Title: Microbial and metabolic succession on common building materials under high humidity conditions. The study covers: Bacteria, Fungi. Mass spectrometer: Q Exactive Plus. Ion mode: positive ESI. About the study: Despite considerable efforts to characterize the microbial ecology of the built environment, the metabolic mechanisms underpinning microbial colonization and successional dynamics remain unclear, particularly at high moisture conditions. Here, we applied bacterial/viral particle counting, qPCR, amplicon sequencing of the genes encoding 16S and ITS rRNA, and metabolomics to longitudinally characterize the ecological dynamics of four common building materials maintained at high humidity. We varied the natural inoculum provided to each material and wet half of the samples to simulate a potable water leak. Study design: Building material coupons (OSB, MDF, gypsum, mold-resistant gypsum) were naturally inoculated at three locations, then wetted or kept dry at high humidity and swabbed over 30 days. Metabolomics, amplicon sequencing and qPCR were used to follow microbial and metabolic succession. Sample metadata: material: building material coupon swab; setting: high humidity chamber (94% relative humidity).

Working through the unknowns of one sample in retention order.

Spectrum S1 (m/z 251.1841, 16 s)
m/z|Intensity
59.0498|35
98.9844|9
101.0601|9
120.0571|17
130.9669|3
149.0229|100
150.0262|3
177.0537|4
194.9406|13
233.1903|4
Tentative composition C12H27O5+. The call may need more than this one scan. Much of the strong signal is not assigned to this ion.

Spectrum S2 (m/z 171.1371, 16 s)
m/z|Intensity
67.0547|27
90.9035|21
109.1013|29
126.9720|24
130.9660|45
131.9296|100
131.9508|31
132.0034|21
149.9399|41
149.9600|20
C10H19O2+; most likely C10H18O2 as [M+H]+. No structure assigned. Much of the strong signal is not assigned to this ion.

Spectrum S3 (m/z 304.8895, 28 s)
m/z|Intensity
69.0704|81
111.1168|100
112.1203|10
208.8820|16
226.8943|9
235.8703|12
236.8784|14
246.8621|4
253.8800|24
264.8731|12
Likely inorganic or metal-containing ion.

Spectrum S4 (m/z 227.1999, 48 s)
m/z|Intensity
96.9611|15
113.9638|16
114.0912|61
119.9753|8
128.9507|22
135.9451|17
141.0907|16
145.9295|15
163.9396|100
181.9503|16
Tentative composition C14H27O2+. Much of the strong signal is not assigned to this ion.

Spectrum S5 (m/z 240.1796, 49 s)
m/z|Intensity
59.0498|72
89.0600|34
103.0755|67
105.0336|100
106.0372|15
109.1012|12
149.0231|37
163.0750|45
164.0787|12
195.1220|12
The ion is C10H26NO5+.

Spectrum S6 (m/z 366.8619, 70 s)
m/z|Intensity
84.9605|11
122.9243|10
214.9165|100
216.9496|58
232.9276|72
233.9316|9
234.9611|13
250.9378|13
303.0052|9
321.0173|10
Likely inorganic or metal-containing ion.

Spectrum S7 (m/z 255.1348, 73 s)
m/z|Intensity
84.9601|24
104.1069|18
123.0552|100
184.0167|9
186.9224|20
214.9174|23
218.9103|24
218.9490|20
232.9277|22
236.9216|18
By mass alone: 123.0552 C6H7N2O+, 104.1069 C5H14NO+. Commonly read as 104.1069 (choline), though other structures fit. Formula: undetermined. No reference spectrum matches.

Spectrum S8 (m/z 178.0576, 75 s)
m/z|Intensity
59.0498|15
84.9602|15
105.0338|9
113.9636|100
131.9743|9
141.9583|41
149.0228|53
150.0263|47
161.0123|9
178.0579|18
Tentative composition C10H9O3+. The selected precursor is its M+1 isotope peak.

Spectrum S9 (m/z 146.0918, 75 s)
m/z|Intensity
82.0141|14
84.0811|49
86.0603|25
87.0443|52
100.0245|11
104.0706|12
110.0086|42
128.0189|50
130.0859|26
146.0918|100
C5H12N3O2+; most likely C5H11N3O2 as [M+H]+. No structure assigned.

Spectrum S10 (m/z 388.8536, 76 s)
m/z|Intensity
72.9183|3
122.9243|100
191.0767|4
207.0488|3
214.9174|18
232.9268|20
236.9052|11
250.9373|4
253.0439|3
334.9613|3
Likely inorganic or metal-containing ion.

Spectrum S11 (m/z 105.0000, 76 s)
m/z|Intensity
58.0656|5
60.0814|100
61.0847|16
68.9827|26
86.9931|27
Formula: undetermined. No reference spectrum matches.

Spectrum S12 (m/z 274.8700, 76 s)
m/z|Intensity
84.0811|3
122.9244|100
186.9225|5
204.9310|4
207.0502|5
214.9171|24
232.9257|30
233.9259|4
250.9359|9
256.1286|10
Likely inorganic or metal-containing ion.

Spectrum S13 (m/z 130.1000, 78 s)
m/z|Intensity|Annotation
70.0656|100|C4H8N+ (loss of CH4N2O)
71.9407|6|
84.0116|4|
84.0447|9|C4H6NO+ (loss of CH6N2)
84.0811|27|
88.9906|4|
102.0221|5|
112.0869|9|C5H10N3+ (loss of H2O)
112.9667|4|
130.0973|7|precursor
C5H12N3O+; most likely C5H11N3O as [M+H]+. No structure assigned.

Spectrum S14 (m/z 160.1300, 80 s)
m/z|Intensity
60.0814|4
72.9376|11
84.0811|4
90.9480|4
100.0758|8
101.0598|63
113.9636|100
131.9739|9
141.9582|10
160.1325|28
Tentative composition C8H18NO2+.

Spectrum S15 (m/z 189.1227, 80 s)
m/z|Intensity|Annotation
55.0549|5|C4H7+
60.0814|12|C3H10N+
70.0656|8|C4H8N+
72.0813|100|C4H10N+
74.0717|5|
84.0811|29|C5H10N+
84.9600|35|
116.0707|7|C5H10NO2+ (loss of C3H7NO)
125.9859|8|
130.0859|45|C6H12NO2+ (loss of C2H5NO)
C8H17N2O3+; most likely C8H16N2O3 as [M+H]+. No structure assigned.
